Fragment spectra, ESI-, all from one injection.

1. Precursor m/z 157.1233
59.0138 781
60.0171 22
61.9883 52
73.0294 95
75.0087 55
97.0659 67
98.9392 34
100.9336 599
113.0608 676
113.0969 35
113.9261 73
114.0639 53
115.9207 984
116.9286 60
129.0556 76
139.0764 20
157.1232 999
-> Assigned ions: 113.0608 C6H9O2-, 97.0659 C6H9O-, 73.0294 C3H5O2-, 59.0138 C2H3O2-. Likely formula C9H18O2 ([M-H]-, ion C9H17O2-). The spectrum may be mixed. RT 13.3 min. CE 30.

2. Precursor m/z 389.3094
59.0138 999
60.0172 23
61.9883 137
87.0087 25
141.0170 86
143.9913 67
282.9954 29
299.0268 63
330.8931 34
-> Small ions: 59.0138 C2H3O2-. Candidate ion formulas, none certain: C22H45O3S- (score 0.11, explains 35%). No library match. RT 13.3 min. CE 30.

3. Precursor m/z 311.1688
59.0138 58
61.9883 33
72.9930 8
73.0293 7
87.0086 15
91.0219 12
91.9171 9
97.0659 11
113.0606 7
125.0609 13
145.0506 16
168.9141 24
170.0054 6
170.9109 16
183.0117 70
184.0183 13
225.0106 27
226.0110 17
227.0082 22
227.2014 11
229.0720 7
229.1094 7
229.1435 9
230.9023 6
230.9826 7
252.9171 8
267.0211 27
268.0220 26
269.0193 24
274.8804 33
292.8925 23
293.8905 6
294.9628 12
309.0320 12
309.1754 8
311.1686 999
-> Composition C17H27O3S-; not identified further. This scan alone may not settle the call. RT 13.3 min. CE 30.

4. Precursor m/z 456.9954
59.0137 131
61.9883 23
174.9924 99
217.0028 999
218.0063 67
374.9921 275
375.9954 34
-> Likely metal adduct ion. RT 13.3 min. CE 30.

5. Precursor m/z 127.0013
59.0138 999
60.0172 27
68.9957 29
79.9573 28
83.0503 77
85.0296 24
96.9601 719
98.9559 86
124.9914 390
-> Small ions: 59.0138 C2H3O2-. No confident formula. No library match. RT 13.4 min. CE 30.

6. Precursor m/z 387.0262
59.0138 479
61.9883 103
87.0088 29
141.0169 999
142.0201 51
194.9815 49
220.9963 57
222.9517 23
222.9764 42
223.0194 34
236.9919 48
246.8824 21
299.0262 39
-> Reads as salt cluster ion (C10H15O10Na4-). RT 13.4 min. CE 30.

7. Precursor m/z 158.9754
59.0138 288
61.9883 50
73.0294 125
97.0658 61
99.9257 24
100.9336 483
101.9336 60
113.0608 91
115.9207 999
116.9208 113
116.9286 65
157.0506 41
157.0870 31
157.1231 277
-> Likely inorganic or metal-containing ion. RT 13.4 min. CE 30.

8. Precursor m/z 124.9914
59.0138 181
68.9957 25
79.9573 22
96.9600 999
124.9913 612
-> Neutral losses: C2H4 to 96.9600. Fragments: 96.9600 HO4S-, 59.0138 C2H3O2-. [M-H]- of C2H6O4S, probably Ethyl sulfate, CCOS(=O)(=O)O. RT 13.4 min. CE 30.
Ranked candidates for C2H6O4S [M-H]-: Ethyl sulfate, CCOS(=O)(=O)O: 0.88 | other: 0.12

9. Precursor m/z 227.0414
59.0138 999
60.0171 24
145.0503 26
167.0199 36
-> Small ions: 59.0138 C2H3O2-. Candidate ion formulas, none certain: C6H11O9- (score 0.78, explains 83%). Top candidate: [M-H]- of C6H12O9. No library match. RT 13.4 min. CE 30.

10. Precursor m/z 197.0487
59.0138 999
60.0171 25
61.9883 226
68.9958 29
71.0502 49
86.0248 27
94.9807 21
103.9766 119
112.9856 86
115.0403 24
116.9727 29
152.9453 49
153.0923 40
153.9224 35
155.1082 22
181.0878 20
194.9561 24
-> Small ions: 59.0138 C2H3O2-. Candidate ion formulas, none certain: C6H13O5S- (score 0.21, explains 35%). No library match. RT 13.4 min. CE 30.

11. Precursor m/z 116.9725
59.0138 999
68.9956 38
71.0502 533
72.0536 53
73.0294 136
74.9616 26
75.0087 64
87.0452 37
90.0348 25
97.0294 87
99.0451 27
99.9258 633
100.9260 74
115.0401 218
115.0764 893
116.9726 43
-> No confident formula. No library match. RT 13.4 min. CE 30.

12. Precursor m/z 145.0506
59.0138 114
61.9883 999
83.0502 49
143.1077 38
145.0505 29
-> Peaks explained: 83.0502 C5H7O-, 59.0138 C2H3O2-. Composition C6H9O4-; not identified further. Some main peaks are unassigned, so the spectrum may be mixed. RT 13.4 min. CE 30.

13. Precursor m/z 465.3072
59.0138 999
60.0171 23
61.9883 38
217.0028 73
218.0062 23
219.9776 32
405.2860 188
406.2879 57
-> Neutral losses: C2H4O2 to 405.2860. Candidate ion formulas, none certain: C23H45O9- (score 0.77, explains 58%). If C23H45O9-: fragment formulas: 405.2860 C21H41O7-, 59.0138 C2H3O2-. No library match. RT 13.4 min. CE 30.

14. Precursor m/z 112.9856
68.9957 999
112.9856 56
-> Neutral losses: CO2 to 68.9957. [M-H]- of C2HF3O2, probably Trifluoroacetic acid, O=C(O)C(F)(F)F. This scan alone may not settle the call. RT 13.4 min. CE 30.
Ranked candidates for C2HF3O2 [M-H]-: Trifluoroacetic acid, O=C(O)C(F)(F)F: 0.77 | other: 0.23

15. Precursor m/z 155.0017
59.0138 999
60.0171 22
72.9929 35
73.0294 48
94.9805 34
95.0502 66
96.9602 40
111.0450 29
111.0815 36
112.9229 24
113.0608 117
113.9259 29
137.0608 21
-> Candidate ion formulas, none certain: C3H7O5S- (score 0.52, explains 47%). Top candidate: [M-H]- of C3H8O5S. If C3H7O5S-: assigned ions: 73.0294 C3H5O2-, 59.0138 C2H3O2-. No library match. RT 13.4 min. CE 30.

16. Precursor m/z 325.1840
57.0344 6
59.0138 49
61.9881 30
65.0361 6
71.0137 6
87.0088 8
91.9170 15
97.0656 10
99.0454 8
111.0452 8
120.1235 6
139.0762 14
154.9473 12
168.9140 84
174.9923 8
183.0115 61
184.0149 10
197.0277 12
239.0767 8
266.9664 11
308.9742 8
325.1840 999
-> Best ion formula, uncertain: C18H29O3S-. RT 13.4 min. CE 30.

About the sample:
Species: Homo sapiens
Acquired on: Thermo Q Exactive Orbitrap
Preparation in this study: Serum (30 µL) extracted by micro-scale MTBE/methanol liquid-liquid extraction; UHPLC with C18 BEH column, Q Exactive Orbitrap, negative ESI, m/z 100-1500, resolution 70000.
Clinical group: healthy control
Treatment: ayahuasca
Material: blood serum
Sample: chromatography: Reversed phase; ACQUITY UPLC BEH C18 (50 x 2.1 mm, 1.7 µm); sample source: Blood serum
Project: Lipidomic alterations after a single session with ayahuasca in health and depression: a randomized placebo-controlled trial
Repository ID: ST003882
